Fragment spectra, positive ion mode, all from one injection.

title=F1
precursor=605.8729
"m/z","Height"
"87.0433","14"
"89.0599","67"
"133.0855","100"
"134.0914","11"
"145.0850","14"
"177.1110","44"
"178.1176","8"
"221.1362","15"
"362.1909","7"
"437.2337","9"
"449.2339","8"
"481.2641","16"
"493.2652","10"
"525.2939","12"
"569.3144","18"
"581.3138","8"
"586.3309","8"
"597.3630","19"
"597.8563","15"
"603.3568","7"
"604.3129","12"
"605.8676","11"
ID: Fragments with one fitting formula: 89.0599 C4H9O2+, 87.0433 C4H7O2+. Often a marker: 89.0599 (polyethylene glycol unit); isomers are possible. It comes off at 3.3 min.

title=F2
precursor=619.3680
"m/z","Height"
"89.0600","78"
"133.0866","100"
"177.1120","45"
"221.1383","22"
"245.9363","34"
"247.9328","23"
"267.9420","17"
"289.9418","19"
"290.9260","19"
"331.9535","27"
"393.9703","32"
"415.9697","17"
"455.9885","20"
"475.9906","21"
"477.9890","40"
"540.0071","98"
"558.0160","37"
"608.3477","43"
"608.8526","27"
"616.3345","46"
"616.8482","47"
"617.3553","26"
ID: Fragments with one fitting formula: 89.0600 C4H9O2+. Often a marker: 89.0600 (polyethylene glycol unit); isomers are possible. It comes off at 3.4 min.

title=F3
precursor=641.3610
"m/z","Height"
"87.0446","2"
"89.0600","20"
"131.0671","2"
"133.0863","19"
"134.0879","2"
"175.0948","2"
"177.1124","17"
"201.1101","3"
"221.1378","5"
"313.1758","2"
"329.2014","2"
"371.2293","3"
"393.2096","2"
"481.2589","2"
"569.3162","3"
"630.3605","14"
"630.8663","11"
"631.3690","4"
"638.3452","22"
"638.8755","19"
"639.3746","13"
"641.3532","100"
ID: Fragments with one fitting formula: 89.0600 C4H9O2+, 87.0446 C4H7O2+. Often a marker: 89.0600 (polyethylene glycol unit); isomers are possible. It comes off at 3.4 min.

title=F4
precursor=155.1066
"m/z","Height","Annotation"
"79.0540","10","C6H7+ loss of C3H8O2"
"85.0282","27","C4H5O2+ loss of C5H10"
"93.0692","20","C7H9+ loss of C2H6O2"
"95.0860","84","C7H11+ loss of C2H4O2"
"99.0428","7",""
"99.0804","11","C6H11O+ loss of C3H4O"
"107.0838","7",""
"109.0604","4",""
"109.1002","38","C8H13+ loss of CH2O2"
"111.0158","5",""
"113.0577","6",""
"113.1108","6",""
"116.9668","6",""
"119.0847","11","C9H11+ loss of 2 H2O"
"127.1129","9",""
"128.0647","5",""
"137.0946","40",""
"138.0981","4",""
"139.0090","4",""
"142.0656","5",""
"152.8112","6",""
"155.1075","100","precursor"
ID: C9H15O2+; most likely C9H14O2 as [M+H]+. No structure assigned. This scan alone may not settle the call. (p = 0.92). It comes off at 3.4 min.
Chance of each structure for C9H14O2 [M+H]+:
Octahydrocoumarin, trans-(-)-, O=C1CCC2CCCCC2O1 (0.30)
5-pent-1-enyloxolan-2-one, CCCC=CC1CCC(=O)O1 (0.16)
5-(3-methylbut-1-enyl)oxolan-2-one, CC(C)C=CC1CCC(=O)O1 (0.04)
5-(2,2-dimethylcyclopropyl)oxolan-2-one, CC1(C)CC1C1CCC(=O)O1 (0.03)
other (0.47)

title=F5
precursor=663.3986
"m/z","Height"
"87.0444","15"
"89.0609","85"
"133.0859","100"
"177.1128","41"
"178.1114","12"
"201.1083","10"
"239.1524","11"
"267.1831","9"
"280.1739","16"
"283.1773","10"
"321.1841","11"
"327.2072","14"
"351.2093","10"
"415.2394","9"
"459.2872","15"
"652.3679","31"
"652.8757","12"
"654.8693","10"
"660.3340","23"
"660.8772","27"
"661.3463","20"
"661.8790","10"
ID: [M+H]+ of C30H62O13S; a weak lead is CCCCCCCCCCCCOCCOCCOCCOCCOCCOCCOCCOCCOCCOS(=O)(=O)O or something close to it. It comes off at 3.4 min.

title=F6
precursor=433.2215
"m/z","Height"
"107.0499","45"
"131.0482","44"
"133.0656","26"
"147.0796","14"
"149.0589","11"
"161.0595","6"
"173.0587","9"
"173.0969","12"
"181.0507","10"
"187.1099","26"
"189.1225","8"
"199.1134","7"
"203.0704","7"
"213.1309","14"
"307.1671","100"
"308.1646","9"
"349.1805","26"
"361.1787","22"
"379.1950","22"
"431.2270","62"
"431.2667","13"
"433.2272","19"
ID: The ion is C24H33O7+. This scan alone may not settle the call. It comes off at 3.5 min.

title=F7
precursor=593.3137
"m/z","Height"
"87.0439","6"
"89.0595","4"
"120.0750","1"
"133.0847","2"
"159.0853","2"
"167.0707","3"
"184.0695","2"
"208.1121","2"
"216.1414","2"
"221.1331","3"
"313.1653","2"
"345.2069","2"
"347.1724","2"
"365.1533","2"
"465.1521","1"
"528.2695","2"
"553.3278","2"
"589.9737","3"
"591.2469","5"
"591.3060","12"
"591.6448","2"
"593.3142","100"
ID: Fragments with one fitting formula: 167.0707 C9H11O3+, 89.0595 C4H9O2+, 87.0439 C4H7O2+. Often a marker: 89.0595 (polyethylene glycol unit); isomers are possible. It comes off at 3.5 min.

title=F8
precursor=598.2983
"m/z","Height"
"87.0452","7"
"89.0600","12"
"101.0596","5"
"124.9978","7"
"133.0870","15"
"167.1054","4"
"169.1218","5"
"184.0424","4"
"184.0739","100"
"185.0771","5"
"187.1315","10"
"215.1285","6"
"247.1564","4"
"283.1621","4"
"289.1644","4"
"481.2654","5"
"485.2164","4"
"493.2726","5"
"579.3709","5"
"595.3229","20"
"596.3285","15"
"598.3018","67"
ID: Fragments with one fitting formula: 101.0596 C5H9O2+, 89.0600 C4H9O2+. It comes off at 3.6 min.

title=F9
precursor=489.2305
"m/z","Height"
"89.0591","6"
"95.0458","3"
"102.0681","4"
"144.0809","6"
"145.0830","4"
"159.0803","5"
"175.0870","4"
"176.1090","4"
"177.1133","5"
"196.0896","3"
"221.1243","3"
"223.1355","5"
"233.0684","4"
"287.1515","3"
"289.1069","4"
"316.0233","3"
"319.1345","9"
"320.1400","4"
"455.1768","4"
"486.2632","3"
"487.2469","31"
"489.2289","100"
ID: Fragments with one fitting formula: 144.0809 C10H10N+, 89.0591 C4H9O2+. Often a marker: 89.0591 (polyethylene glycol unit); isomers are possible. It comes off at 3.6 min.

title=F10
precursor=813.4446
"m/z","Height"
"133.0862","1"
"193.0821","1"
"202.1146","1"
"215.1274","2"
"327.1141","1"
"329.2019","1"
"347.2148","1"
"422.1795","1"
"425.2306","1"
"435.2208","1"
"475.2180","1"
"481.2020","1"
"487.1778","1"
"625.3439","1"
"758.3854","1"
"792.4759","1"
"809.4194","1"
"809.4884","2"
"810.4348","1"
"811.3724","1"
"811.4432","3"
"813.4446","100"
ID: Unknown. It comes off at 3.7 min.

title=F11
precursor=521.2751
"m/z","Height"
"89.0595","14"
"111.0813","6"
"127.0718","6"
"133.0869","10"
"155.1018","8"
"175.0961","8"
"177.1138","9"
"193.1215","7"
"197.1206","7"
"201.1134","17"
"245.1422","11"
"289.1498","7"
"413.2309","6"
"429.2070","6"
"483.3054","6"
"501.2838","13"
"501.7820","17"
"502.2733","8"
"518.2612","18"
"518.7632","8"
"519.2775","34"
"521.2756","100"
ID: Fragments with one fitting formula: 89.0595 C4H9O2+. Often a marker: 89.0595 (polyethylene glycol unit); isomers are possible. It comes off at 3.7 min.

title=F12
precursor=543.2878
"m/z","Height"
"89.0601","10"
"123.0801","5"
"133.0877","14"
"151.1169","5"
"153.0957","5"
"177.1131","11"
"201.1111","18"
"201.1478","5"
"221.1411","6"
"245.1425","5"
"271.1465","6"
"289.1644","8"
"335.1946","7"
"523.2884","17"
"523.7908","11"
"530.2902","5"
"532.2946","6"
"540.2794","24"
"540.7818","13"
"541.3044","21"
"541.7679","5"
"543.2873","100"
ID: Fragments with one fitting formula: 123.0801 C8H11O+, 89.0601 C4H9O2+. Often a marker: 89.0601 (polyethylene glycol unit); isomers are possible. It comes off at 3.7 min.

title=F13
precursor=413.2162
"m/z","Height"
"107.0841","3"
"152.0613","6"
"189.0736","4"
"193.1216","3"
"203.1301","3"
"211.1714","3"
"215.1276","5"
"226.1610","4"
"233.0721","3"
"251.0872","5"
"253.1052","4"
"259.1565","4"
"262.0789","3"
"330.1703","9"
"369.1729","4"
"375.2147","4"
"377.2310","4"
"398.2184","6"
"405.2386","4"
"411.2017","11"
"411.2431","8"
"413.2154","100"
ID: Best ion formula, uncertain: C21H33O8+. This scan alone may not settle the call. It comes off at 3.7 min.

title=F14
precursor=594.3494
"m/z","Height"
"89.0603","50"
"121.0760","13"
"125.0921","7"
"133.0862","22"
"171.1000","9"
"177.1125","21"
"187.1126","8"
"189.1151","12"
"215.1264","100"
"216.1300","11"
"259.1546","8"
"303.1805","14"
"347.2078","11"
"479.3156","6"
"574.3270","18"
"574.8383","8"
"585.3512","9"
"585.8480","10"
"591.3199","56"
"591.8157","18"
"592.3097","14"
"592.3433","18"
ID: Fragments with one fitting formula: 121.0760 C7H9N2+, 89.0603 C4H9O2+. Often a marker: 89.0603 (polyethylene glycol unit); isomers are possible. It comes off at 4.0 min.

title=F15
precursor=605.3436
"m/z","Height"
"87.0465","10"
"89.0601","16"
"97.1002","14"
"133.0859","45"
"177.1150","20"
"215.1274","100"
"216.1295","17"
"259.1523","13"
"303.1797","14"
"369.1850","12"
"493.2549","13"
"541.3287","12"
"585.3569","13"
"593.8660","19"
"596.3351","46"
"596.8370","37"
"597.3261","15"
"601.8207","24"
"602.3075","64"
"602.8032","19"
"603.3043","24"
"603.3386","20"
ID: Losses from the precursor: CH2O2 + H2O to 541.3287. Fragments with one fitting formula: 89.0601 C4H9O2+. Often a marker: 89.0601 (polyethylene glycol unit); isomers are possible. It comes off at 4.0 min.

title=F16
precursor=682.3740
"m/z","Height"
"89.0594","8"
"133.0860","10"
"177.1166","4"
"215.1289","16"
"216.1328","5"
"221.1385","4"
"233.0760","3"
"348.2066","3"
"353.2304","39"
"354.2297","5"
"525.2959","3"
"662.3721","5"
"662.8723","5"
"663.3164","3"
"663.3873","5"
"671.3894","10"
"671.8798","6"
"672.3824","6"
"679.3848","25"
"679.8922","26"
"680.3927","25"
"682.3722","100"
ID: Fragments with one fitting formula: 89.0594 C4H9O2+. Often a marker: 89.0594 (polyethylene glycol unit); isomers are possible. It comes off at 4.0 min.

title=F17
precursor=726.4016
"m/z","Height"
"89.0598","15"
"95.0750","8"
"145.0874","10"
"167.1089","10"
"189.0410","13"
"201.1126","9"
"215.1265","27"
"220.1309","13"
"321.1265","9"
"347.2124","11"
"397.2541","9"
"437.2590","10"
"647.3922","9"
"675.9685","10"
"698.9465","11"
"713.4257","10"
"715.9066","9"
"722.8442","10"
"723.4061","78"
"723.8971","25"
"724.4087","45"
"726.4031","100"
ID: Fragments with one fitting formula: 89.0598 C4H9O2+. Often a marker: 89.0598 (polyethylene glycol unit); isomers are possible. It comes off at 4.1 min.

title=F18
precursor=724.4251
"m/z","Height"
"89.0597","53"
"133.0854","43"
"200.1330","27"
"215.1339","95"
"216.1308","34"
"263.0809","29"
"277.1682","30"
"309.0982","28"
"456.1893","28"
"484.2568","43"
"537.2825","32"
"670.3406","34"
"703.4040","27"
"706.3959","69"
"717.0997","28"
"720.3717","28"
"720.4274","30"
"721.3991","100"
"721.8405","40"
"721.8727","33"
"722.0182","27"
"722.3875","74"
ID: Fragments with one fitting formula: 89.0597 C4H9O2+. Often a marker: 89.0597 (polyethylene glycol unit); isomers are possible. It comes off at 4.1 min.

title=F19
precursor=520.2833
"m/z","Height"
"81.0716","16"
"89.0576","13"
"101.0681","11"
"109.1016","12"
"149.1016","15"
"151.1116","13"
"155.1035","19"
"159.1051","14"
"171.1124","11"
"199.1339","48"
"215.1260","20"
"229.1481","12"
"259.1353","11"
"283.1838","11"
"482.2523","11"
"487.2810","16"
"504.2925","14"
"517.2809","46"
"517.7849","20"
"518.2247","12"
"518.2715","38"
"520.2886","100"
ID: Fragments with one fitting formula: 171.1124 C8H15N2O2+, 151.1116 C10H15O+, 109.1016 C8H13+. It comes off at 4.1 min.

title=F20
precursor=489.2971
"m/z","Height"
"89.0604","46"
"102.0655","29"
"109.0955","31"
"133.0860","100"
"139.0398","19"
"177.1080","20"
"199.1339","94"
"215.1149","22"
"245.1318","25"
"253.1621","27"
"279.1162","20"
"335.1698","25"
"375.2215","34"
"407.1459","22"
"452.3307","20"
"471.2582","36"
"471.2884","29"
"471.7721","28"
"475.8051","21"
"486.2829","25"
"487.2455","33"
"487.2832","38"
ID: Fragments with one fitting formula: 102.0655 C3H8N3O+. It comes off at 4.1 min.

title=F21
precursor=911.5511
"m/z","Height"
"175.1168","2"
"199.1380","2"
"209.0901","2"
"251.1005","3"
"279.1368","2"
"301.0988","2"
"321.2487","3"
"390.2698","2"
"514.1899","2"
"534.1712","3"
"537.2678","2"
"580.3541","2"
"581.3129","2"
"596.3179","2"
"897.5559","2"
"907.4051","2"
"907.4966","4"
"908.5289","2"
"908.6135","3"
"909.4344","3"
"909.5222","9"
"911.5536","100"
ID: No confident match or formula. It comes off at 4.3 min.

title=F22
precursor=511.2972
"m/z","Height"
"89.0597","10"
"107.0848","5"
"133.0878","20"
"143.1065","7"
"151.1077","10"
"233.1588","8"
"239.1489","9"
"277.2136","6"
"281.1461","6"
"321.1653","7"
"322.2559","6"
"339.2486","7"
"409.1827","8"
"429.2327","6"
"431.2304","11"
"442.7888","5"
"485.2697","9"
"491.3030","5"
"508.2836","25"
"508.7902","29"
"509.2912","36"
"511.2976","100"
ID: Fragments with one fitting formula: 151.1077 C5H15N2O3+, 143.1065 C8H15O2+, 107.0848 C8H11+, 89.0597 C4H9O2+. Often a marker: 89.0597 (polyethylene glycol unit); isomers are possible. It comes off at 4.3 min.
